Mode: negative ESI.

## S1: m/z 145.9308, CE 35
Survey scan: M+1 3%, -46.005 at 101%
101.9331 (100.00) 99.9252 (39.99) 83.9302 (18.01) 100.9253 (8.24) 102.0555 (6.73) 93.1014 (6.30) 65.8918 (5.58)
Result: Likely inorganic or metal-containing ion. Retention time: 496 s.

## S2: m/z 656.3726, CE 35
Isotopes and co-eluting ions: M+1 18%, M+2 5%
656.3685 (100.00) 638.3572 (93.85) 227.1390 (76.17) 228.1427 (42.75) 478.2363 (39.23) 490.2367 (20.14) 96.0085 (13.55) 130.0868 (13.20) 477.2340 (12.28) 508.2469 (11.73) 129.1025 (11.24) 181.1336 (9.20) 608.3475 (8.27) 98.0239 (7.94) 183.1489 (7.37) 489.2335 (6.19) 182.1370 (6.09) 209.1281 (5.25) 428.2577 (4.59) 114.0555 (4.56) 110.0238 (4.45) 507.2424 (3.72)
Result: Neutral losses: H2O to 638.3572. Formula: undetermined. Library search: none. Retention time: 500 s.

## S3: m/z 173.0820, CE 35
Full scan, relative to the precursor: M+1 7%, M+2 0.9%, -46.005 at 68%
129.0914 (100.00)[C7H13O2- loss of CO2] 173.0811 (65.97)[C8H13O4- (precursor)] 93.0340 (27.76)[C6H5O- loss of C2H8O3] 128.8773 (12.81) 148.8104 (8.12) 111.0808 (7.54)[C7H11O- loss of CH2O3] 155.0704 (7.05)[C8H11O3- loss of H2O] 154.9459 (5.71) 148.8184 (5.28) 104.9529 (5.06) 52.9094 (4.53) 148.8430 (4.39) 84.0612 (4.39) 57.0262 (4.17) 68.9047 (3.78)
Result: Ion formula C8H13O4-; adduct and structure open. This scan alone may not settle the call. Retention time: 498 s.

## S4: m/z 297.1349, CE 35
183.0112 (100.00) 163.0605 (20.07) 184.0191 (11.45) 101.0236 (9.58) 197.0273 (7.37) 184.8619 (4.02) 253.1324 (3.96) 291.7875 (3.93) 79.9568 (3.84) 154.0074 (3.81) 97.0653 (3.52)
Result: Ion formula C15H21O6-; adduct and structure open. This scan alone may not settle the call. The spectrum may be mixed. Retention time: 501 s.

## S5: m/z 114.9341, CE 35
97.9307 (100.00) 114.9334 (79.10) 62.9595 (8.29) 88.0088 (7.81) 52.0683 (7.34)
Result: Likely inorganic or metal-containing ion. Retention time: 496 s.

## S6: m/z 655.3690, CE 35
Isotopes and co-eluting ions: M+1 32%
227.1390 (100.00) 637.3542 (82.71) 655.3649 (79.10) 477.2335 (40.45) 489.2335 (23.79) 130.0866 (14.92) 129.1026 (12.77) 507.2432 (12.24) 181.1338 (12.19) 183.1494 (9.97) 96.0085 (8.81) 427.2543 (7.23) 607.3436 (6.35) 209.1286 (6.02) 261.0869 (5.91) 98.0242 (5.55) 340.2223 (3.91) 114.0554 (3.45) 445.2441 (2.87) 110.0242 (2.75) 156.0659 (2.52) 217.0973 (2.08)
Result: Neutral losses: H2O to 637.3542. Formula: undetermined. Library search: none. Retention time: 499 s.

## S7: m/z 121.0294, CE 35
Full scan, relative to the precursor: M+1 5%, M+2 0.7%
121.0287 (100.00)[C7H5O2- (precursor)] 92.0261 (29.71)[C6H4O-•] 93.0338 (5.02)[C6H5O- loss of CO] 92.0231 (3.90) 87.1240 (3.66) 108.1213 (3.48) 75.9561 (3.43) 72.9038 (3.20)
Result: Likely formula C7H6O2 ([M-H]-, ion C7H5O2-). Retention time: 499 s.
Candidates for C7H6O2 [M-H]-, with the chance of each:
- 4-hydroxybenzaldehyde, O=Cc1ccc(O)cc1: 47%
- 3-Hydroxybenzaldehyde, O=Cc1cccc(O)c1: 12%
- 2-Hydroxybenzaldehyde, O=Cc1ccccc1O: 7%
- none of these: 34%

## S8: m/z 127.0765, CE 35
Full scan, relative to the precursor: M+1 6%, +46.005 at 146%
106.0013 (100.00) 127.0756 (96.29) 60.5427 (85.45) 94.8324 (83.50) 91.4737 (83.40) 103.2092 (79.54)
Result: Ion formula probably C7H11O2-. This scan alone may not settle the call. Some main peaks are unassigned, so the spectrum may be mixed. Retention time: 498 s.

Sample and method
Organism or sample type: Homo sapiens
Instrument: Thermo Fusion Tribrid Orbitrap
Sample: clinical group: ulcerative colitis; material: colon biopsy; treatment: before FMT-AID; factor: Pre-FMT; chromatography: Reversed phase; ACQUITY UPLC CSH C18 (100 x 1 mm, 1.7 um); sample source: Biopsy
Title: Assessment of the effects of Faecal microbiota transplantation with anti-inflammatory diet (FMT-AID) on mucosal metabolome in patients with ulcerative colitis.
